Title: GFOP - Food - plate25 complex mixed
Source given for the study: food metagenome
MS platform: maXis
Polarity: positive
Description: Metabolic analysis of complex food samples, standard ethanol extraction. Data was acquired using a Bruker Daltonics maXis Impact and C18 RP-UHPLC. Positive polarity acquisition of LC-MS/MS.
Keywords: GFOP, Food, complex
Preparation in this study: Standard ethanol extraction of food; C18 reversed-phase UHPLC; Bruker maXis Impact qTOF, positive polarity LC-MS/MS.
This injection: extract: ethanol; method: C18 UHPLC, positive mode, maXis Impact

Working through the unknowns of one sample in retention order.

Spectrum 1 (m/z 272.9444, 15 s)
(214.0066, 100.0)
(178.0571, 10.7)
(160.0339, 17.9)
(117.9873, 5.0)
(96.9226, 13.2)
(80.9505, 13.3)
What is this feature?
Likely inorganic or metal-containing ion.

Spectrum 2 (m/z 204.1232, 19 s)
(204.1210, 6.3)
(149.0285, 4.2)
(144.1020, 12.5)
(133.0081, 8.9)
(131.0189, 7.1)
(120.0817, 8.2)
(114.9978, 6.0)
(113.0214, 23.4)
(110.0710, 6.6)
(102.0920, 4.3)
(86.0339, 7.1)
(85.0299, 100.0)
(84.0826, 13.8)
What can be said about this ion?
Best ion formula, uncertain: C9H18NO4+. This spectrum alone may not be enough to confirm it.

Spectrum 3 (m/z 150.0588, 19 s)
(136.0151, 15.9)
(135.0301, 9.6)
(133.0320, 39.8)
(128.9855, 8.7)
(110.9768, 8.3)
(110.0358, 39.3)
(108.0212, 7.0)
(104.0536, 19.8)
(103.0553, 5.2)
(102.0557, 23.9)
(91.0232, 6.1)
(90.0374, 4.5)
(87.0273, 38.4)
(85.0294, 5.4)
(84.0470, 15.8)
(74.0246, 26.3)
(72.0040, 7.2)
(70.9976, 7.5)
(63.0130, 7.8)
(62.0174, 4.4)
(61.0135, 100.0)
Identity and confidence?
Composition C5H12NO2S+; not identified further.

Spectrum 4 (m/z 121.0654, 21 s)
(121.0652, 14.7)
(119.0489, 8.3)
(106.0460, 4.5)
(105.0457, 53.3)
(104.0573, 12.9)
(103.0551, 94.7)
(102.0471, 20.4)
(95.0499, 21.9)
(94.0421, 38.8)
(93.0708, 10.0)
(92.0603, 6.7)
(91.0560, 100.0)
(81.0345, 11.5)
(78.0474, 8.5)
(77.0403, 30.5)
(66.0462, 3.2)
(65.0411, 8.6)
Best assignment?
Composition C8H9O+; not identified further.
Fragment ions: 81.0345 = C5H5O+ loss of C3H4; 93.0708 = C7H9+ loss of CO; 94.0421 = C6H6O+•; 95.0499 = C6H7O+ loss of C2H2; 102.0471 = C8H6+•; 103.0551 = C8H7+ loss of H2O; 121.0652 = C8H9O+ precursor

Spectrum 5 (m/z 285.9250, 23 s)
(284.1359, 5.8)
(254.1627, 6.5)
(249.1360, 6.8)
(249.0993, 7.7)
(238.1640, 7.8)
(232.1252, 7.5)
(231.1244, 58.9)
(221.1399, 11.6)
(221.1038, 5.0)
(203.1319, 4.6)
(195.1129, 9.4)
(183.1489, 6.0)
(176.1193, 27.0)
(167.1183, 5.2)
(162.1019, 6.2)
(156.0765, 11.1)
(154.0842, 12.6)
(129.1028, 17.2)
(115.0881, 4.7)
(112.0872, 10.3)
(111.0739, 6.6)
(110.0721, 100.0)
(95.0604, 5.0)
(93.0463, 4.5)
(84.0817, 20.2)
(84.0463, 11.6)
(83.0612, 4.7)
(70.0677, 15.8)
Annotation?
Fragments with one fitting formula: 84.0817 C5H10N+. Often a marker: 84.0817 (lysine or pipecolate immonium); isomers are possible. No confident formula. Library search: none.

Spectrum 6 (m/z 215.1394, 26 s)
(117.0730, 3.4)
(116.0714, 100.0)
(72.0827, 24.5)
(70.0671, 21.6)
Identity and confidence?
Composition C10H19N2O3+; not identified further. This scan alone may not settle the call.
Fragment ions: 116.0714 = C5H10NO2+ loss of C5H9NO

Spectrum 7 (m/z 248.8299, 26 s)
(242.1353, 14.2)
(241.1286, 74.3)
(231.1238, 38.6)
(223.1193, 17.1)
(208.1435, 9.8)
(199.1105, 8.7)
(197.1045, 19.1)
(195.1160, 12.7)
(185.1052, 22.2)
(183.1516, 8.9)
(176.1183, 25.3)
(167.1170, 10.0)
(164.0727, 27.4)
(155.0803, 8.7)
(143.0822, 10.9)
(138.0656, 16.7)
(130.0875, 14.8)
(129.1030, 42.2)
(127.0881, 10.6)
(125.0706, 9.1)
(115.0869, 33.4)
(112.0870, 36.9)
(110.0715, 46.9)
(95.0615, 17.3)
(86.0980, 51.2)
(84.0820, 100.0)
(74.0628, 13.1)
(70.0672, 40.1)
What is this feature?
No confident formula. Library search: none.

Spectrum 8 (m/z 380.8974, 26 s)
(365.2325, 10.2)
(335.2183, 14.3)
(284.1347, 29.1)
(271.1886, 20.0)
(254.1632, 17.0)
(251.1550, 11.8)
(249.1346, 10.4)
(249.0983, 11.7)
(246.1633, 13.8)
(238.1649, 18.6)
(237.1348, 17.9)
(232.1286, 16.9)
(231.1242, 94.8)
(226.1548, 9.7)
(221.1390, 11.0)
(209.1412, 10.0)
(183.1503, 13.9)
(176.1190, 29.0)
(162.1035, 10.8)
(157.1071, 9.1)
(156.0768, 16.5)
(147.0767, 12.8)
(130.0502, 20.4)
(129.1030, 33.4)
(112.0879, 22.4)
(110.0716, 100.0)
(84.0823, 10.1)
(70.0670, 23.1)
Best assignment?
Fragments with one fitting formula: 156.0768 C6H10N3O2+, 147.0767 C5H11N2O3+, 130.0502 C5H8NO3+, 129.1030 C6H13N2O+, 110.0716 C5H8N3+. Often a marker: 110.0716 (histidine immonium); isomers are possible. No confident formula. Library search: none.

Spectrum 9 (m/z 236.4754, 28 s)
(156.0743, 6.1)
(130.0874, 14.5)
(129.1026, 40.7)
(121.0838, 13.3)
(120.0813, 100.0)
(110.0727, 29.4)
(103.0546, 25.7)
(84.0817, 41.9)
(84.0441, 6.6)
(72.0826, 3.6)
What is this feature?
No confident formula. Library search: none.

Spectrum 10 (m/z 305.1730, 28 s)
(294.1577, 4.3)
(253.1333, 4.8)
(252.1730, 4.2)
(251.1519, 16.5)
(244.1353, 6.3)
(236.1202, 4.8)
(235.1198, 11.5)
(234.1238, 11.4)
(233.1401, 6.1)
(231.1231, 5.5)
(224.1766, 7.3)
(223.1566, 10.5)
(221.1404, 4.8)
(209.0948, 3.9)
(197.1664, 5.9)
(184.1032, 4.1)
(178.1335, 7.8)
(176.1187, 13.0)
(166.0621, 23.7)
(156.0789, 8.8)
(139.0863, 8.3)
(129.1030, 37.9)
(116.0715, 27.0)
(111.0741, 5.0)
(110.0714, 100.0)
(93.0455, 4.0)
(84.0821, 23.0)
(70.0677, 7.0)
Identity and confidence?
Fragments with one fitting formula: 129.1030 C6H13N2O+, 116.0715 C5H10NO2+, 110.0714 C5H8N3+. Often a marker: 110.0714 (histidine immonium); isomers are possible. Tentative formulas, best first: C14H21N6O2+ (score 0.19, explains 73%). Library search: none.

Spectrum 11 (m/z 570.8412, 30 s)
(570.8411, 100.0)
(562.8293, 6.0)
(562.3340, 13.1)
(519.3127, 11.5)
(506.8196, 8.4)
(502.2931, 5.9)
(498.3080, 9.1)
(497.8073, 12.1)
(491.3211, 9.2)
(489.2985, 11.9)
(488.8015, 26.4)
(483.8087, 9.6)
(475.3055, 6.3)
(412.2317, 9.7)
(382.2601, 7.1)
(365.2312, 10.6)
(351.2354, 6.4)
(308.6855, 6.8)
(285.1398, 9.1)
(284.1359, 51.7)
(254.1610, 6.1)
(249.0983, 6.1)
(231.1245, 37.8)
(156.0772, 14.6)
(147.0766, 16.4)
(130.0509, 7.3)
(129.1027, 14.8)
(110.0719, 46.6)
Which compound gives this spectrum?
Fragments with one fitting formula: 156.0772 C6H10N3O2+, 147.0766 C5H11N2O3+, 130.0509 C5H8NO3+. No confident formula. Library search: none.

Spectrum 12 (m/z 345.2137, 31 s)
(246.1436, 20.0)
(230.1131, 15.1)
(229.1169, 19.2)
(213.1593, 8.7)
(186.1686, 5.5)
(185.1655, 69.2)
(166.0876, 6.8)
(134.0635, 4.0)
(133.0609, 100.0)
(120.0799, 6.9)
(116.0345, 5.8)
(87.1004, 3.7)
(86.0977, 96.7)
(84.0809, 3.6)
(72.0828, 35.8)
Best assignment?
Fragments with one fitting formula: 166.0876 C9H12NO2+, 116.0345 C4H6NO3+. No confident formula. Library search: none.

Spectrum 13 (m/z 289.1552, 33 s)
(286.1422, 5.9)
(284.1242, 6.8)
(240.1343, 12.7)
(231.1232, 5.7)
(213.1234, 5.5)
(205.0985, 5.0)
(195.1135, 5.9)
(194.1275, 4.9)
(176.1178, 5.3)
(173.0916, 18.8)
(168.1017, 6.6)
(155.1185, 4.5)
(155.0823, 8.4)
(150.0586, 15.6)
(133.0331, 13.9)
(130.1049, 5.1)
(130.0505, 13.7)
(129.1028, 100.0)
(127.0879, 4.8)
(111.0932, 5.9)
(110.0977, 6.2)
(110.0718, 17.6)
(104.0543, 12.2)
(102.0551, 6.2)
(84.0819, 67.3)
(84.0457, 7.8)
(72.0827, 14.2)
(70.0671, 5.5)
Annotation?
Fragments with one fitting formula: 155.0823 C7H11N2O2+, 130.0505 C5H8NO3+, 110.0977 C7H12N+, 102.0551 C4H8NO2+, 84.0819 C5H10N+, 84.0457 C4H6NO+. Often a marker: 84.0819 (lysine or pipecolate immonium); isomers are possible. Tentative formulas, best first: C16H21N2O3+ (score 0.35, explains 50%). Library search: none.

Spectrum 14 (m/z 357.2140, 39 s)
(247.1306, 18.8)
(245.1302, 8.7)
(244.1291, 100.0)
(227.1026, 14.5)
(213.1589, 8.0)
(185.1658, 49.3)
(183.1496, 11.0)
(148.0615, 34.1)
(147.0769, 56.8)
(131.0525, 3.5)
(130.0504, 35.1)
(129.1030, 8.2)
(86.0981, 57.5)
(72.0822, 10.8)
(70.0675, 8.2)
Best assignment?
Tentatively Ile-Pro-Gln, CCC(C)C(N)C(=O)N1CCCC1C(=O)NC(CCC(N)=O)C(=O)O or a related isomer (C16H28N4O5, [M+H]+).
Fragment ions: 129.1030 = C6H13N2O+; 130.0504 = C5H8NO3+; 147.0769 = C5H11N2O3+; 148.0615 = C5H10NO4+; 183.1496 = C10H19N2O+; 185.1658 = C10H21N2O+; 227.1026 = C10H15N2O4+; 244.1291 = C10H18N3O4+; 247.1306 = C10H19N2O5+
Candidates for C16H28N4O5 [M+H]+, with the chance of each: Ile-Pro-Gln, CCC(C)C(N)C(=O)N1CCCC1C(=O)NC(CCC(N)=O)C(=O)O: 0.08; Leu-Pro-Gln, CC(C)CC(N)C(=O)N1CCCC1C(=O)NC(CCC(N)=O)C(=O)O: 0.06; none of these: 0.86

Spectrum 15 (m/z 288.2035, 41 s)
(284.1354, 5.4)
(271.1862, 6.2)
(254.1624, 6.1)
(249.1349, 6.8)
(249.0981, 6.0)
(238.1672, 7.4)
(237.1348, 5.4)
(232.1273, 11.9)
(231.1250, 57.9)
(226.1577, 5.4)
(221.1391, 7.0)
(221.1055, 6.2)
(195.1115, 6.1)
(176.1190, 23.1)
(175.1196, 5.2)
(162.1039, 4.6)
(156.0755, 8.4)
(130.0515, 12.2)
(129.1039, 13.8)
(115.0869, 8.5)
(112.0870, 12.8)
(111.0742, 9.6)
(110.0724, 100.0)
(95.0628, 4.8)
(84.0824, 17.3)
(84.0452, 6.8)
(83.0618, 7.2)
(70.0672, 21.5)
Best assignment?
Fragments with one fitting formula: 115.0869 C5H11N2O+, 112.0870 C5H10N3+, 84.0452 C4H6NO+. No confident formula. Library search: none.

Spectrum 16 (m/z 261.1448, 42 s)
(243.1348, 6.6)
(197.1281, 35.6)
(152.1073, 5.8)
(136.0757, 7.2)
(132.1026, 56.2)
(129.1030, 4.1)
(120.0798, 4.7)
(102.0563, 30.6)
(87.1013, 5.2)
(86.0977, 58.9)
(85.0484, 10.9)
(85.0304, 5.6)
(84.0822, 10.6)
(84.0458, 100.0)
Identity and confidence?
Best ion formula, uncertain: C11H21N2O5+. This spectrum alone may not be enough to confirm it.

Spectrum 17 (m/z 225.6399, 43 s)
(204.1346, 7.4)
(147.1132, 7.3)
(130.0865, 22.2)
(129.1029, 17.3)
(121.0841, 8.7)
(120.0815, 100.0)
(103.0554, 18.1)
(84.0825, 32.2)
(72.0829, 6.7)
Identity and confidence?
No confident formula. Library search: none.

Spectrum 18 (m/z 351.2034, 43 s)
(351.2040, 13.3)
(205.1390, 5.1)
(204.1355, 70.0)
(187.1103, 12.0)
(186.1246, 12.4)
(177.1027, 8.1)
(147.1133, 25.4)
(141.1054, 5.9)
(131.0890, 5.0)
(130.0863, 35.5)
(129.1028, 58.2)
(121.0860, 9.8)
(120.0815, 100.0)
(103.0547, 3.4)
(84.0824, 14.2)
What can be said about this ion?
[M+H]+ of C17H26N4O4; probably phenylalanylglycyllysine, NCCCCC(NC(=O)CNC(=O)C(N)Cc1ccccc1)C(=O)O or a near isomer.
Fragment ions: 120.0815 = C8H10N+; 129.1028 = C6H13N2O+; 130.0863 = C6H12NO2+; 147.1133 = C6H15N2O2+; 177.1027 = C10H13N2O+; 186.1246 = C8H16N3O2+; 187.1103 = C11H13N3+•; 204.1355 = C8H18N3O3+; 351.2040 = C17H27N4O4+ precursor
Candidates for C17H26N4O4 [M+H]+, with the chance of each: phenylalanylglycyllysine, NCCCCC(NC(=O)CNC(=O)C(N)Cc1ccccc1)C(=O)O: 0.75; none of these: 0.25

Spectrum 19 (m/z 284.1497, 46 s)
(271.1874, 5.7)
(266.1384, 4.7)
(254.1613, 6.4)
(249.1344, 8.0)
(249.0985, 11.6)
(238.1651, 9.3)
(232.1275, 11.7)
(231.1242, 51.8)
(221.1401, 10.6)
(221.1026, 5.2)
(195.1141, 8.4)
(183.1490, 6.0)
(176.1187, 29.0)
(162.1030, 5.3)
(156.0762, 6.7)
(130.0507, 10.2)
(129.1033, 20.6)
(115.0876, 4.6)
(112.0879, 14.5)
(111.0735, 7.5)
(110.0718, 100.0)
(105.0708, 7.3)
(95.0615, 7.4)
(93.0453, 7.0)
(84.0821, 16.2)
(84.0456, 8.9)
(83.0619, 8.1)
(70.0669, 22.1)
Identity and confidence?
Fragments with one fitting formula: 162.1030 C9H12N3+, 130.0507 C5H8NO3+, 129.1033 C6H13N2O+, 105.0708 C8H9+, 95.0615 C5H7N2+, 93.0453 C5H5N2+, 84.0456 C4H6NO+. No confident formula. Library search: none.
